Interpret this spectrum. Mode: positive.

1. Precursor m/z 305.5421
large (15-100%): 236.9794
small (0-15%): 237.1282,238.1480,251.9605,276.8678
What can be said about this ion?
Reads as inorganic or metal-containing ion. Retention time: 47.2 min.

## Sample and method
Organism: Chlosyne lacinia
Sample: material: feces; extract: methanol:water 7:3; method: positive mode, ion trap
Data set: C.lacinia e T. diversifolia
